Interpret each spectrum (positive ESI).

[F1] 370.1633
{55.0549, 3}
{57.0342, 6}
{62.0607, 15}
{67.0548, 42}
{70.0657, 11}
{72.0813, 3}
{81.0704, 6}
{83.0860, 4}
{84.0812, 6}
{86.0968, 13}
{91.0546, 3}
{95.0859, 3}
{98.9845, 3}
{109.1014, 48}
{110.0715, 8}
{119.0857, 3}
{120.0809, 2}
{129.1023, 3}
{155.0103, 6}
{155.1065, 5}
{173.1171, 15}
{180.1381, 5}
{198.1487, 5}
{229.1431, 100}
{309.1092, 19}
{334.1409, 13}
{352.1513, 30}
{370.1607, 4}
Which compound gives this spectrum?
Tentatively the lipid LPE 9:1;O (C14H28NO8P, [M+H]+). Observed at 135 s.
Peak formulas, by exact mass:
- 370.1607: C14H29NO8P+ (precursor)
- 352.1513: C14H27NO7P+
- 334.1409: C14H25NO6P+
- 309.1092: C12H22O7P+
- 229.1431: C12H21O4+
- 198.1487: C11H20NO2+
- 180.1381: C11H18NO+
- 173.1171: C9H17O3+
- 155.1065: C9H15O2+
- 155.0103: C3H8O5P+
- 109.1014: C8H13+
- 86.0968: C5H12N+
- 84.0812: C5H10N+
- 81.0704: C6H9+
- 70.0657: C4H8N+
- 67.0548: C5H7+
- 62.0607: C2H8NO+
- 57.0342: C3H5O+

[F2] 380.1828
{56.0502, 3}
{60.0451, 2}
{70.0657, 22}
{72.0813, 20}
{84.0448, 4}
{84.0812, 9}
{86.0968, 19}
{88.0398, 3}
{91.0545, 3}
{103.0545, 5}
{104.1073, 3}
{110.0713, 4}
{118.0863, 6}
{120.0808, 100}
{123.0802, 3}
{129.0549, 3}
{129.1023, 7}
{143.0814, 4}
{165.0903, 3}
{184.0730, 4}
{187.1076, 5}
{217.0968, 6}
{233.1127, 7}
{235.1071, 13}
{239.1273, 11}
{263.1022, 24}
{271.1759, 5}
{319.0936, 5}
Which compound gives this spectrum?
[M+H]+ of C18H25N3O6; a weak lead is Phe-Asp-Val, CC(C)C(NC(=O)C(CC(=O)O)NC(=O)C(N)Cc1ccccc1)C(=O)O or something close to it. A better scan would help confirm this. Observed at 136 s.
Peak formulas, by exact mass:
- 263.1022: C13H15N2O4+
- 235.1071: C12H15N2O3+
- 233.1127: C9H17N2O5+
- 217.0968: C12H13N2O2+
- 187.1076: C8H15N2O3+
- 129.1023: C6H13N2O+
- 120.0808: C8H10N+
- 118.0863: C5H12NO2+
- 110.0713: C5H8N3+
- 103.0545: C8H7+
- 86.0968: C5H12N+
- 84.0812: C5H10N+
- 84.0448: C4H6NO+
- 72.0813: C4H10N+
- 70.0657: C4H8N+
Possible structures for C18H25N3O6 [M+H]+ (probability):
- Phe-Asp-Val, CC(C)C(NC(=O)C(CC(=O)O)NC(=O)C(N)Cc1ccccc1)C(=O)O: 58%
- other: 42%

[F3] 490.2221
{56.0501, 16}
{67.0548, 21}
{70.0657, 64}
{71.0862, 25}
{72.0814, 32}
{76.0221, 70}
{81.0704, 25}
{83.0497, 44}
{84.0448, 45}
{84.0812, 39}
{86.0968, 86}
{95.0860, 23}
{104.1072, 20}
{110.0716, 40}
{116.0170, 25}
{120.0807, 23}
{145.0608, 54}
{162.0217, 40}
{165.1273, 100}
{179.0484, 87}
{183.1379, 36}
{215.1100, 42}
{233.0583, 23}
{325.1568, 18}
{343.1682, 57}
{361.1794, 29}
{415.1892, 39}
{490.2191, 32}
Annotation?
C21H36N3O8S+; most likely C21H35N3O8S as [M+H]+. No structure assigned. Class: Carboxylic acids and derivatives. Observed at 144 s.
Peak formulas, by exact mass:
- 490.2191: C21H36N3O8S+ (precursor)
- 415.1892: C19H31N2O6S+
- 361.1794: C16H29N2O5S+
- 343.1682: C16H27N2O4S+
- 325.1568: C19H21N2O3+
- 233.0583: C8H13N2O4S+
- 215.1100: C11H19O2S+
- 183.1379: C11H19O2+
- 179.0484: C5H11N2O3S+
- 165.1273: C11H17O+
- 145.0608: C5H9N2O3+
- 120.0807: C8H10N+
- 116.0170: C4H6NOS+
- 110.0716: C5H8N3+
- 104.1072: C5H14NO+
- 95.0860: C7H11+
- 86.0968: C5H12N+
- 84.0812: C5H10N+
- 84.0448: C4H6NO+
- 83.0497: C5H7O+
- 81.0704: C6H9+
- 76.0221: C2H6NS+
- 72.0814: C4H10N+
- 71.0862: C5H11+
- 70.0657: C4H8N+
- 67.0548: C5H7+
- 56.0501: C3H6N+

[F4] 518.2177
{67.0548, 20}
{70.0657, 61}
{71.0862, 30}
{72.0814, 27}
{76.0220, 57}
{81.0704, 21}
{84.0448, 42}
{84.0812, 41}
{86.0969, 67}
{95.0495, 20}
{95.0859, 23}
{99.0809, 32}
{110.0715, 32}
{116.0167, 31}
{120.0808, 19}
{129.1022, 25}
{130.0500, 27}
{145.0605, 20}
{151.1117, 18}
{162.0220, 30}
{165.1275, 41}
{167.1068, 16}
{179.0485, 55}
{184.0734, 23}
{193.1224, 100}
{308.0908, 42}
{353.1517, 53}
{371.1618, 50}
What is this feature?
Composition C22H36N3O9S+; not identified further. A better scan would help confirm this. Observed at 144 s.
Peak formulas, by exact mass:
- 371.1618: C20H23N2O5+
- 353.1517: C20H21N2O4+
- 308.0908: C10H18N3O6S+
- 193.1224: C12H17O2+
- 184.0734: C9H12O4+•
- 179.0485: C5H11N2O3S+
- 167.1068: C10H15O2+
- 165.1275: C11H17O+
- 162.0220: C5H8NO3S+
- 151.1117: C10H15O+
- 145.0605: C5H9N2O3+
- 130.0500: C5H8NO3+
- 129.1022: C6H13N2O+
- 120.0808: C8H10N+
- 116.0167: C4H6NOS+
- 110.0715: C5H8N3+
- 99.0809: C6H11O+
- 95.0859: C7H11+
- 95.0495: C6H7O+
- 86.0969: C5H12N+
- 84.0812: C5H10N+
- 84.0448: C4H6NO+
- 81.0704: C6H9+
- 76.0220: C2H6NS+
- 72.0814: C4H10N+
- 71.0862: C5H11+
- 70.0657: C4H8N+
- 67.0548: C5H7+

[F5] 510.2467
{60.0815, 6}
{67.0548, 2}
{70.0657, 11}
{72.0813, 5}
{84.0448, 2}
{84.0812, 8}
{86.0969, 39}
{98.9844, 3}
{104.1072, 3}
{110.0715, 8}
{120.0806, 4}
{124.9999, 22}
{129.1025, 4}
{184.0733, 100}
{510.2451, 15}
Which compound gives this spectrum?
Small ions: 86.0969 C5H12N+, 84.0812 C5H10N+, 70.0657 C4H8N+, 60.0815 C3H10N+. Observed at 144 s.

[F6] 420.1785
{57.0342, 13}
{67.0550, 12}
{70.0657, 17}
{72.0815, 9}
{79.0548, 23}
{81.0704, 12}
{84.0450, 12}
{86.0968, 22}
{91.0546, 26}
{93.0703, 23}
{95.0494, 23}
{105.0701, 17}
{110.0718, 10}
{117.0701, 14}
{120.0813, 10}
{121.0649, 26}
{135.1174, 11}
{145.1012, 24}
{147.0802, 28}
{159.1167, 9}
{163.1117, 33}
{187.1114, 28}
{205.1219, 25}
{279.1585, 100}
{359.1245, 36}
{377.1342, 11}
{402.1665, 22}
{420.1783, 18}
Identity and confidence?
Small ions: 159.1167 C12H15+, 145.1012 C11H13+, 135.1174 C10H15+, 120.0813 C8H10N+, 117.0701 C9H9+, 105.0701 C8H9+, 93.0703 C7H9+, 91.0546 C7H7+, 86.0968 C5H12N+, 84.0450 C4H6NO+, 81.0704 C6H9+, 79.0548 C6H7+, 72.0815 C4H10N+, 70.0657 C4H8N+, 67.0550 C5H7+, 57.0342 C3H5O+. Often a marker: 91.0546 (benzyl or tropylium), 86.0968 (leucine or isoleucine immonium), 70.0657 (proline immonium); isomers are possible. Observed at 145 s.

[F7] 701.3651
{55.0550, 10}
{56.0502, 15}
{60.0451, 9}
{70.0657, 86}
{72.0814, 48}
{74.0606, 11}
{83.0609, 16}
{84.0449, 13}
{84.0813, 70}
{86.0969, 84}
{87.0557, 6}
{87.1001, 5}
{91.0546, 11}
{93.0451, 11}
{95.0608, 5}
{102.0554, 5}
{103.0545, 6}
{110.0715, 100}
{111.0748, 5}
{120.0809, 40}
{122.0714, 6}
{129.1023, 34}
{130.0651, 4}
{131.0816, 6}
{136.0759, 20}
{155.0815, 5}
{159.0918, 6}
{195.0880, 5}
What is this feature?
Small ions: 159.0918 C10H11N2+, 131.0816 C5H11N2O2+, 122.0714 C6H8N3+, 120.0809 C8H10N+, 103.0545 C8H7+, 95.0608 C5H7N2+, 93.0451 C5H5N2+, 91.0546 C7H7+, 87.0557 C3H7N2O+, 86.0969 C5H12N+, 84.0813 C5H10N+, 84.0449 C4H6NO+, 83.0609 C4H7N2+, 74.0606 C3H8NO+, 72.0814 C4H10N+, 70.0657 C4H8N+, 60.0451 C2H6NO+, 56.0502 C3H6N+, 55.0550 C4H7+. Often a marker: 120.0809 (phenylalanine immonium), 86.0969 (leucine or isoleucine immonium), 84.0813 (lysine or pipecolate immonium); isomers are possible. Ranked ion formulas (unconfirmed): C41H48F3N4O3+, score 0.50. Observed at 145 s.

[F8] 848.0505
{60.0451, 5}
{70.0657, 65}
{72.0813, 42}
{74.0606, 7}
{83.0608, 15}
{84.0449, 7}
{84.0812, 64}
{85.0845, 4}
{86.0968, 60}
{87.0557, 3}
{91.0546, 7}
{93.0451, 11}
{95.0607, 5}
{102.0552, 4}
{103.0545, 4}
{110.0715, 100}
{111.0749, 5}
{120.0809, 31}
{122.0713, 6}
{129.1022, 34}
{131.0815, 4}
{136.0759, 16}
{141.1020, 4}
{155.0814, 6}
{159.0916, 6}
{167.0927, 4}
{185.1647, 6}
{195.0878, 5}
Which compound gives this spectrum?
Small ions: 159.0916 C10H11N2+, 122.0713 C6H8N3+, 120.0809 C8H10N+, 95.0607 C5H7N2+, 93.0451 C5H5N2+, 91.0546 C7H7+, 86.0968 C5H12N+, 84.0812 C5H10N+, 84.0449 C4H6NO+, 83.0608 C4H7N2+, 74.0606 C3H8NO+, 72.0813 C4H10N+, 70.0657 C4H8N+, 60.0451 C2H6NO+. Often a marker: 120.0809 (phenylalanine immonium), 86.0968 (leucine or isoleucine immonium), 84.0812 (lysine or pipecolate immonium); isomers are possible. Observed at 146 s.

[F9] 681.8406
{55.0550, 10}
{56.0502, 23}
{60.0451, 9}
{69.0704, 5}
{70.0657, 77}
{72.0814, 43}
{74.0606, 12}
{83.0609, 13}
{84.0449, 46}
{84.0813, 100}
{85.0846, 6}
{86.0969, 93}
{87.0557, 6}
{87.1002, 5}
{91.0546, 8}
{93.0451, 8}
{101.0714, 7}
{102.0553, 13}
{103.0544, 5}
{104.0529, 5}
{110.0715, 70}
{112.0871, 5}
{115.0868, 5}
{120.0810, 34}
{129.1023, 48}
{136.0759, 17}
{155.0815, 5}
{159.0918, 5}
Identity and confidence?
Small ions: 120.0810 C8H10N+, 102.0553 C4H8NO2+, 101.0714 C4H9N2O+, 93.0451 C5H5N2+, 91.0546 C7H7+, 87.0557 C3H7N2O+, 86.0969 C5H12N+, 84.0813 C5H10N+, 84.0449 C4H6NO+, 83.0609 C4H7N2+, 74.0606 C3H8NO+, 72.0814 C4H10N+, 70.0657 C4H8N+, 69.0704 C5H9+, 60.0451 C2H6NO+, 56.0502 C3H6N+, 55.0550 C4H7+. Often a marker: 120.0810 (phenylalanine immonium), 86.0969 (leucine or isoleucine immonium), 84.0813 (lysine or pipecolate immonium); isomers are possible. Observed at 146 s.

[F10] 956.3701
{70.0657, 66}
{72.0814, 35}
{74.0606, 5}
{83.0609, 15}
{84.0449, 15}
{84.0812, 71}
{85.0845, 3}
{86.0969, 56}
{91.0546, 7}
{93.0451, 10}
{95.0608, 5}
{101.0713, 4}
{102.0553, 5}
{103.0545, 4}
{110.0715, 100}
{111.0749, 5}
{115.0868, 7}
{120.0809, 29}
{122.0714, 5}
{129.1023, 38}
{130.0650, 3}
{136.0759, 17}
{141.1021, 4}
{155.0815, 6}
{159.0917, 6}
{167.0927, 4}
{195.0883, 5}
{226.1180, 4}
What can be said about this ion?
Small ions: 159.0917 C10H11N2+, 122.0714 C6H8N3+, 120.0809 C8H10N+, 115.0868 C5H11N2O+, 102.0553 C4H8NO2+, 95.0608 C5H7N2+, 93.0451 C5H5N2+, 91.0546 C7H7+, 86.0969 C5H12N+, 84.0812 C5H10N+, 84.0449 C4H6NO+, 83.0609 C4H7N2+, 74.0606 C3H8NO+, 72.0814 C4H10N+, 70.0657 C4H8N+. Often a marker: 120.0809 (phenylalanine immonium), 86.0969 (leucine or isoleucine immonium), 84.0812 (lysine or pipecolate immonium); isomers are possible. Observed at 146 s.

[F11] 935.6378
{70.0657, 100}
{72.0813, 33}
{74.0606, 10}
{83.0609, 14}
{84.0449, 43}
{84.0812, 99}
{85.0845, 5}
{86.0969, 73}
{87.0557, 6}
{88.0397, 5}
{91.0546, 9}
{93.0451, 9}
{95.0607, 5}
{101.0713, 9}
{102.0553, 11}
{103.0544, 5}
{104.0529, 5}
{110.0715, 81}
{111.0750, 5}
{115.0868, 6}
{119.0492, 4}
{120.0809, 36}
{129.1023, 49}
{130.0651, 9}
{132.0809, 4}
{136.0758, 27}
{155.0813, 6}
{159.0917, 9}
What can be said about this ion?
Small ions: 159.0917 C10H11N2+, 130.0651 C9H8N+, 120.0809 C8H10N+, 115.0868 C5H11N2O+, 103.0544 C8H7+, 102.0553 C4H8NO2+, 101.0713 C4H9N2O+, 93.0451 C5H5N2+, 91.0546 C7H7+, 87.0557 C3H7N2O+, 86.0969 C5H12N+, 84.0812 C5H10N+, 84.0449 C4H6NO+, 83.0609 C4H7N2+, 74.0606 C3H8NO+, 72.0813 C4H10N+, 70.0657 C4H8N+. Often a marker: 120.0809 (phenylalanine immonium), 86.0969 (leucine or isoleucine immonium), 84.0812 (lysine or pipecolate immonium); isomers are possible. Observed at 147 s.

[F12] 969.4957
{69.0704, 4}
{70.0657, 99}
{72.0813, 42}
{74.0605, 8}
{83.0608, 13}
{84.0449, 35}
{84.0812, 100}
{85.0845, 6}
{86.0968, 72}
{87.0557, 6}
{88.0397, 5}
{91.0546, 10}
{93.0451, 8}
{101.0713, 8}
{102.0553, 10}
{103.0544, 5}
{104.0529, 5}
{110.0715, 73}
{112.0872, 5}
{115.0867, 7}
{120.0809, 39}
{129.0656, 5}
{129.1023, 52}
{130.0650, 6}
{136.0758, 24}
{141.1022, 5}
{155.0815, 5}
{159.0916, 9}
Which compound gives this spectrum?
Small ions: 159.0916 C10H11N2+, 130.0650 C9H8N+, 120.0809 C8H10N+, 115.0867 C5H11N2O+, 103.0544 C8H7+, 102.0553 C4H8NO2+, 101.0713 C4H9N2O+, 93.0451 C5H5N2+, 91.0546 C7H7+, 87.0557 C3H7N2O+, 86.0968 C5H12N+, 84.0812 C5H10N+, 84.0449 C4H6NO+, 83.0608 C4H7N2+, 74.0605 C3H8NO+, 72.0813 C4H10N+, 70.0657 C4H8N+. Often a marker: 120.0809 (phenylalanine immonium), 86.0968 (leucine or isoleucine immonium), 84.0812 (lysine or pipecolate immonium); isomers are possible. Observed at 147 s.

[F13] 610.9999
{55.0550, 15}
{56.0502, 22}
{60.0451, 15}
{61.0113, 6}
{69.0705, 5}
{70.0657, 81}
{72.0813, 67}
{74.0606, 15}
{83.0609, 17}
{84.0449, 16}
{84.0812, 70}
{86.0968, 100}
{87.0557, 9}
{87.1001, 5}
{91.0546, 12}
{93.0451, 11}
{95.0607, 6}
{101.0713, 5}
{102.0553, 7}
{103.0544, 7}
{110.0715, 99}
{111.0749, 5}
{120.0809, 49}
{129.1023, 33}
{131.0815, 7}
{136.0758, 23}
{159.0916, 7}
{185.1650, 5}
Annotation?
Small ions: 159.0916 C10H11N2+, 131.0815 C5H11N2O2+, 120.0809 C8H10N+, 103.0544 C8H7+, 102.0553 C4H8NO2+, 101.0713 C4H9N2O+, 95.0607 C5H7N2+, 93.0451 C5H5N2+, 91.0546 C7H7+, 87.0557 C3H7N2O+, 86.0968 C5H12N+, 84.0812 C5H10N+, 84.0449 C4H6NO+, 83.0609 C4H7N2+, 74.0606 C3H8NO+, 72.0813 C4H10N+, 70.0657 C4H8N+, 60.0451 C2H6NO+, 56.0502 C3H6N+, 55.0550 C4H7+. Often a marker: 120.0809 (phenylalanine immonium), 86.0968 (leucine or isoleucine immonium), 84.0812 (lysine or pipecolate immonium); isomers are possible. Observed at 148 s.

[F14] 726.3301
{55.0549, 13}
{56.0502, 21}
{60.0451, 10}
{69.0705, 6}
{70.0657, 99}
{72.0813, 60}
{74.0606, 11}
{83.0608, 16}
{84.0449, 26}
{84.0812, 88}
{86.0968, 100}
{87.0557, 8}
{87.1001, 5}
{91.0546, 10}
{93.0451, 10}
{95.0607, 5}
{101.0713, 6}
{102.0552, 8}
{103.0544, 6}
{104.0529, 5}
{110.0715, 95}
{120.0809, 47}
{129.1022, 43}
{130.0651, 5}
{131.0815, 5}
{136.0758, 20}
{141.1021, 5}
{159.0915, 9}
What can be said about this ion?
Small ions: 159.0915 C10H11N2+, 131.0815 C5H11N2O2+, 130.0651 C9H8N+, 120.0809 C8H10N+, 103.0544 C8H7+, 102.0552 C4H8NO2+, 101.0713 C4H9N2O+, 95.0607 C5H7N2+, 93.0451 C5H5N2+, 91.0546 C7H7+, 87.0557 C3H7N2O+, 86.0968 C5H12N+, 84.0812 C5H10N+, 84.0449 C4H6NO+, 83.0608 C4H7N2+, 74.0606 C3H8NO+, 72.0813 C4H10N+, 70.0657 C4H8N+, 69.0705 C5H9+, 60.0451 C2H6NO+, 56.0502 C3H6N+, 55.0549 C4H7+. Often a marker: 120.0809 (phenylalanine immonium), 86.0968 (leucine or isoleucine immonium), 84.0812 (lysine or pipecolate immonium); isomers are possible. Observed at 148 s.

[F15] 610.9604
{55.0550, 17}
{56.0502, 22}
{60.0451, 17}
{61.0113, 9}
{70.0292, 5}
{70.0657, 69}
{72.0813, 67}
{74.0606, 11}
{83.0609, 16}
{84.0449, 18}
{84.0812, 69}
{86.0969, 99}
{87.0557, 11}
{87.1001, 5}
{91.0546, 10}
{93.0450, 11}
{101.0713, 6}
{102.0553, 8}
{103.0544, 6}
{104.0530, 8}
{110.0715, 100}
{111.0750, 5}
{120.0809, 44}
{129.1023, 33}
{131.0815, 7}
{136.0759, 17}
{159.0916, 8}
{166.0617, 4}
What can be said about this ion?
Small ions: 159.0916 C10H11N2+, 131.0815 C5H11N2O2+, 120.0809 C8H10N+, 103.0544 C8H7+, 102.0553 C4H8NO2+, 101.0713 C4H9N2O+, 93.0450 C5H5N2+, 91.0546 C7H7+, 87.0557 C3H7N2O+, 86.0969 C5H12N+, 84.0812 C5H10N+, 84.0449 C4H6NO+, 83.0609 C4H7N2+, 74.0606 C3H8NO+, 72.0813 C4H10N+, 70.0657 C4H8N+, 70.0292 C3H4NO+, 60.0451 C2H6NO+, 56.0502 C3H6N+, 55.0550 C4H7+. Often a marker: 120.0809 (phenylalanine immonium), 86.0969 (leucine or isoleucine immonium), 84.0812 (lysine or pipecolate immonium); isomers are possible. Observed at 148 s.

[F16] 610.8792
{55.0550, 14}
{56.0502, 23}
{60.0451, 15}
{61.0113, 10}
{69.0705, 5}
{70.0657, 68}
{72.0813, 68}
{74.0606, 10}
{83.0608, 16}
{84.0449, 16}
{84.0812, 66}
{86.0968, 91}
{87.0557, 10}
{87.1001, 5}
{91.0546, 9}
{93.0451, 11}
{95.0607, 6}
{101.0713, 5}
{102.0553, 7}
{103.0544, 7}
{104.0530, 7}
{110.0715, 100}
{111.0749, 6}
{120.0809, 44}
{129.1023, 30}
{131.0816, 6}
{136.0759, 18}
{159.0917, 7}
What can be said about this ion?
Small ions: 159.0917 C10H11N2+, 131.0816 C5H11N2O2+, 120.0809 C8H10N+, 103.0544 C8H7+, 102.0553 C4H8NO2+, 101.0713 C4H9N2O+, 95.0607 C5H7N2+, 93.0451 C5H5N2+, 91.0546 C7H7+, 87.0557 C3H7N2O+, 86.0968 C5H12N+, 84.0812 C5H10N+, 84.0449 C4H6NO+, 83.0608 C4H7N2+, 74.0606 C3H8NO+, 72.0813 C4H10N+, 70.0657 C4H8N+, 69.0705 C5H9+, 60.0451 C2H6NO+, 56.0502 C3H6N+, 55.0550 C4H7+. Often a marker: 120.0809 (phenylalanine immonium), 86.0968 (leucine or isoleucine immonium), 84.0812 (lysine or pipecolate immonium); isomers are possible. Observed at 148 s.

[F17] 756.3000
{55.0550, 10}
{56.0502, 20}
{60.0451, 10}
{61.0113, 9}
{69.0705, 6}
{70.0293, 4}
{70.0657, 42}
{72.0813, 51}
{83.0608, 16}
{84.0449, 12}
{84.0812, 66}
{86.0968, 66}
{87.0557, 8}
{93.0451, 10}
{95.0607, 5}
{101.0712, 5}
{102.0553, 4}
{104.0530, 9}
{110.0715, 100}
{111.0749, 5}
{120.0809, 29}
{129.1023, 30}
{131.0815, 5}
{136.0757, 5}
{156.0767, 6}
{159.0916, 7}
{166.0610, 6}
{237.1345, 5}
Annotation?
Small ions: 159.0916 C10H11N2+, 156.0767 C6H10N3O2+, 131.0815 C5H11N2O2+, 120.0809 C8H10N+, 95.0607 C5H7N2+, 93.0451 C5H5N2+, 87.0557 C3H7N2O+, 86.0968 C5H12N+, 84.0812 C5H10N+, 84.0449 C4H6NO+, 83.0608 C4H7N2+, 72.0813 C4H10N+, 70.0657 C4H8N+, 69.0705 C5H9+, 60.0451 C2H6NO+, 56.0502 C3H6N+, 55.0550 C4H7+. Often a marker: 120.0809 (phenylalanine immonium), 86.0968 (leucine or isoleucine immonium), 84.0812 (lysine or pipecolate immonium); isomers are possible. Observed at 148 s.

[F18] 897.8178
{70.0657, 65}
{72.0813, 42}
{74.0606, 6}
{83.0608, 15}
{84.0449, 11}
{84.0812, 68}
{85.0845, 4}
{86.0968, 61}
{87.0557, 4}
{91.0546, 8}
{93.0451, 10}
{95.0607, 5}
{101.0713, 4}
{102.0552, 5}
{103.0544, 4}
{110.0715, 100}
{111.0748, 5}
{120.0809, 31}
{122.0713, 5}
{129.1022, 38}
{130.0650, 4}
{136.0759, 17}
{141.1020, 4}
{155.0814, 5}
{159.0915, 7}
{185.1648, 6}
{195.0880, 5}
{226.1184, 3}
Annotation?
Small ions: 159.0915 C10H11N2+, 120.0809 C8H10N+, 93.0451 C5H5N2+, 91.0546 C7H7+, 86.0968 C5H12N+, 84.0812 C5H10N+, 84.0449 C4H6NO+, 83.0608 C4H7N2+, 74.0606 C3H8NO+, 72.0813 C4H10N+, 70.0657 C4H8N+. Often a marker: 120.0809 (phenylalanine immonium), 86.0968 (leucine or isoleucine immonium), 84.0812 (lysine or pipecolate immonium); isomers are possible. Observed at 148 s.

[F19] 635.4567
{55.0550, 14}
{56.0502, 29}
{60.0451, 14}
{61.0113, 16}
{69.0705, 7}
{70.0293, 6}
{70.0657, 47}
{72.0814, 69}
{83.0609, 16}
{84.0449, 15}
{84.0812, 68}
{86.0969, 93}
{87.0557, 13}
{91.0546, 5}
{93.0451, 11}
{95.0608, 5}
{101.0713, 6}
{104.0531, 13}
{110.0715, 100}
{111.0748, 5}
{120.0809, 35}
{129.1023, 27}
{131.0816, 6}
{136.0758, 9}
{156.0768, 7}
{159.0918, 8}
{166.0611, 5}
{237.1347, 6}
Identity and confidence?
Small ions: 159.0918 C10H11N2+, 156.0768 C6H10N3O2+, 131.0816 C5H11N2O2+, 120.0809 C8H10N+, 101.0713 C4H9N2O+, 95.0608 C5H7N2+, 93.0451 C5H5N2+, 87.0557 C3H7N2O+, 86.0969 C5H12N+, 84.0812 C5H10N+, 84.0449 C4H6NO+, 83.0609 C4H7N2+, 72.0814 C4H10N+, 70.0657 C4H8N+, 70.0293 C3H4NO+, 69.0705 C5H9+, 60.0451 C2H6NO+, 56.0502 C3H6N+, 55.0550 C4H7+. Often a marker: 120.0809 (phenylalanine immonium), 86.0969 (leucine or isoleucine immonium), 84.0812 (lysine or pipecolate immonium); isomers are possible. Observed at 148 s.

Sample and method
Source: Golden Syrian hamster
Mass spectrometer: Q Exactive Plus
Sample metadata: method: C8 column, positive mode, Q Exactive Plus; health: uninfected; material: spleen; treatment: no antibiotics
Title: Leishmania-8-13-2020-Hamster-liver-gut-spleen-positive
